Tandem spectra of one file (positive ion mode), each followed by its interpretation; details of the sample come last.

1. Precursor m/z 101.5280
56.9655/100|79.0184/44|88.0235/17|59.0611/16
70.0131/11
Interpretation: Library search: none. No confident formula. Eluted at 7.4 min.

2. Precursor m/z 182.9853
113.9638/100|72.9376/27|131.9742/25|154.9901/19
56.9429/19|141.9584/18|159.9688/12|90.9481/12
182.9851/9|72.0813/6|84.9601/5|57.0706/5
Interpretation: Likely inorganic or metal-containing ion. Confidence 0.80. Eluted at 7.1 min.

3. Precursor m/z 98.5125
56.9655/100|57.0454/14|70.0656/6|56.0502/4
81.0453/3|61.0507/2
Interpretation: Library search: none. No confident formula. Eluted at 7.3 min.

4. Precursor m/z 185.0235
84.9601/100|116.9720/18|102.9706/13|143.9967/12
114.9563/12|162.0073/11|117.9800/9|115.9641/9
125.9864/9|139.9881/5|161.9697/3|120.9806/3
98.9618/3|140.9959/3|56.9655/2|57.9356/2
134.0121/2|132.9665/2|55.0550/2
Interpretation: Likely calcium adduct ion: CaC5H9N2O3+. Confidence 0.93. Eluted at 7.3 min.

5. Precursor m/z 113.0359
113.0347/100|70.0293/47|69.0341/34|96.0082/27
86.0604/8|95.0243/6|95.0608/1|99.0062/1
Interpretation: [M+H]+ of C4H4N2O2; best candidate, uncertain: Uracil, O=c1cc[nH]c(=O)[nH]1. Confidence 0.52. Eluted at 7.3 min.
Structure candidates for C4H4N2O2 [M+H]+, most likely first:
  Uracil, O=c1cc[nH]c(=O)[nH]1 0.52
  other 0.48
Assigned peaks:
  70.0293 C3H4NO+ loss of HNCO
  95.0243 C4H3N2O+ loss of H2O
  96.0082 C4H2NO2+ loss of NH3
  113.0347 C4H5N2O2+ (precursor)

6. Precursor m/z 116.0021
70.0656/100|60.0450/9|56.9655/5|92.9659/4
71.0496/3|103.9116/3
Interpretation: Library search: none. No confident formula. Eluted at 7.1 min.

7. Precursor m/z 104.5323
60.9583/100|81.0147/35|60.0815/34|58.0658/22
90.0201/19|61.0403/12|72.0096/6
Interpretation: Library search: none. No confident formula. Eluted at 7.3 min.

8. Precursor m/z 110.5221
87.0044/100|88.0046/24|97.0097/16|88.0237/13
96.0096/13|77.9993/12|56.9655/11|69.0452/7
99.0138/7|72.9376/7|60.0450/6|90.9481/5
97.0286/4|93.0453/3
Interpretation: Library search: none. No confident formula. Eluted at 7.0 min.

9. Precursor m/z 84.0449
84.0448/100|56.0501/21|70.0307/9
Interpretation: Ion C4H6NO+, likely [M+H]+ of C4H5NO; structure open. A better scan would help confirm this. Confidence 0.73. Eluted at 7.3 min.
Assigned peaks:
  56.0501 C3H6N+ loss of CO
  84.0448 C4H6NO+ (precursor)

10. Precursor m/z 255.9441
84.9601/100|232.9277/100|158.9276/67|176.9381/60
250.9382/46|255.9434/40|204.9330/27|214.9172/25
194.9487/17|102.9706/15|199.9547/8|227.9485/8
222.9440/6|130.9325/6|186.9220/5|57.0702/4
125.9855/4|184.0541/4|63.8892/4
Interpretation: Likely inorganic or metal-containing ion. Confidence 0.80. Eluted at 7.3 min.

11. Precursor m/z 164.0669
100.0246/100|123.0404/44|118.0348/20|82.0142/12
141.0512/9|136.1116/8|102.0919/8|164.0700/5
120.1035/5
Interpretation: Likely magnesium adduct ion: MgC6H10N3O+. Confidence 0.56. Eluted at 7.4 min.

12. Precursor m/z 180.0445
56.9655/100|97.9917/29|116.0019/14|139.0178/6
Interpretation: Likely calcium adduct ion: CaC6H10N3O+. Confidence 0.90. Eluted at 7.3 min.

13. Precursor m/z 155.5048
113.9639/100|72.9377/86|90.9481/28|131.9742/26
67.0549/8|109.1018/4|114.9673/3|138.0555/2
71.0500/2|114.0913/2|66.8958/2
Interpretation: Likely inorganic or metal-containing ion. Confidence 0.80. Eluted at 7.2 min.

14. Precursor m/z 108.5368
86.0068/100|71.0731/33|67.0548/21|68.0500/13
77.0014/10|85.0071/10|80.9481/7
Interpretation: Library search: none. No confident formula. Eluted at 7.3 min.

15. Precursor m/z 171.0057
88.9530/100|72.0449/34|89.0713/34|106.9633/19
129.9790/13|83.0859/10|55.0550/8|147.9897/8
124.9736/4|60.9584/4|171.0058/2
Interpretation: Composition C8H4NaO3+; not identified further. Another ion of the same compound would help confirm this. Some main peaks are unassigned, so the spectrum may be mixed. Eluted at 7.2 min.

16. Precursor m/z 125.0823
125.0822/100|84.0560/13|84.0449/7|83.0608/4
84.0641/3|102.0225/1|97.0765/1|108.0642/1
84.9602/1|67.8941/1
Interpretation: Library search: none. No confident formula. Low-mass fragments fit 97.0765 C5H9N2+, 84.0449 C4H6NO+, 83.0608 C4H7N2+. Often a marker: 84.0449 (glutamate or glutamine fragment); isomers are possible. Eluted at 7.3 min.

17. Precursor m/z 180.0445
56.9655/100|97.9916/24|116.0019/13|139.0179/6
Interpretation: Likely calcium adduct ion: CaC6H10N3O+. Confidence 0.90. Eluted at 7.1 min.

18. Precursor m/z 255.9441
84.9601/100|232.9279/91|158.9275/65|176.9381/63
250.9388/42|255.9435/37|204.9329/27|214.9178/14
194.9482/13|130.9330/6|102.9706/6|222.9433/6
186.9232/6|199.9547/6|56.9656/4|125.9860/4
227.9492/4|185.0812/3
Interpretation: Likely inorganic or metal-containing ion. Confidence 0.80. Eluted at 7.1 min.

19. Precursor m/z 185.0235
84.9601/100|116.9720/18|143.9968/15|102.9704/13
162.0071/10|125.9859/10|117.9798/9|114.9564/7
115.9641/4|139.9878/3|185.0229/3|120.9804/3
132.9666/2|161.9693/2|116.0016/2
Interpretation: Likely inorganic or metal-containing ion. Confidence 0.80. Eluted at 7.2 min.

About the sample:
Acquired on: Q Exactive Plus
Study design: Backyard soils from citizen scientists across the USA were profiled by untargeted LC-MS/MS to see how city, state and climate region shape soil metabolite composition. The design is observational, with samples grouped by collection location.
Run details: method: C18 reverse phase, positive mode, Q Exactive Plus; run type: blank
Project: Universtiy of Oklahoma USA soils 2019
Tags: soil, citizen science
